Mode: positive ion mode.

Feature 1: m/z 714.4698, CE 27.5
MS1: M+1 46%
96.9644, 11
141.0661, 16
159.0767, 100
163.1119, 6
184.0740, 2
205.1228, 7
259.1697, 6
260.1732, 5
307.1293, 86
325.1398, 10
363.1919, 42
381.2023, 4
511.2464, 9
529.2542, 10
Peaks explained: 363.1919 C19H27N2O5+, 307.1293 C15H19N2O5+, 159.0767 C6H11N2O3+, 141.0661 C6H9N2O2+. [M+NH4]+ of C40H60N2O8, probably Antioxidant 697, CC(C)(C)c1cc(CCC(=O)OCCNC(=O)C(=O)NCCOC(=O)CCc2cc(C(C)(C)C)c(O)c(C(C)(C)C)c2)cc(C(C)(C)C)c1O. Likely class: Carboxylic acids and derivatives. Elutes at 196 s.
Possible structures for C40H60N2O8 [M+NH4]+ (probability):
Antioxidant 697, CC(C)(C)c1cc(CCC(=O)OCCNC(=O)C(=O)NCCOC(=O)CCc2cc(C(C)(C)C)c(O)c(C(C)(C)C)c2)cc(C(C)(C)C)c1O: 76%
none of these: 24%

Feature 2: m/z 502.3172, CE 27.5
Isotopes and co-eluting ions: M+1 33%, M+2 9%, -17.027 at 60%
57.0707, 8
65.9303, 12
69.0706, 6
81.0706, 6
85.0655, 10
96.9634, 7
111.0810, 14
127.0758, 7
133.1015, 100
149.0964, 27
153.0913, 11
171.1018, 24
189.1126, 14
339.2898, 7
Main product ions: 149.0964 C10H13O+, 133.1015 C10H13+. [M+NH4]+ of C29H40O6, probably CCCc1ccc(C2OC(C(O)CO)C3OC(c4ccc(CCC)cc4)OC(CCC)C3O2)cc1. Likely class: Benzene and substituted derivatives. Elutes at 197 s.
Possible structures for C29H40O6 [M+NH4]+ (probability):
CCCc1ccc(C2OC(C(O)CO)C3OC(c4ccc(CCC)cc4)OC(CCC)C3O2)cc1: 77%
none of these: 23%

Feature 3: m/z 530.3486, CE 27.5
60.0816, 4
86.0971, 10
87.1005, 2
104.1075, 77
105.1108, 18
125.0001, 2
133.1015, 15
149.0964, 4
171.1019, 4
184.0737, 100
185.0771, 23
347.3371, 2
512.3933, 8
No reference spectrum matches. No formula scored well. By mass alone: 133.1015 C10H13+, 104.1075 C5H14NO+, 86.0971 C5H12N+. The spectrum may be mixed. Elutes at 197 s.

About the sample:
Organism or sample type: Homo sapiens
MS platform: Thermo Q Exactive Orbitrap
Preparation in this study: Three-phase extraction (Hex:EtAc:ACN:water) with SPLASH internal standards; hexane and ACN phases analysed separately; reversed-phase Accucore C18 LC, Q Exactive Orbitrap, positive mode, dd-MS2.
Clinical group: healthy
Extract: acetonitrile phase (polar lipids)
Material: adipose tissue
This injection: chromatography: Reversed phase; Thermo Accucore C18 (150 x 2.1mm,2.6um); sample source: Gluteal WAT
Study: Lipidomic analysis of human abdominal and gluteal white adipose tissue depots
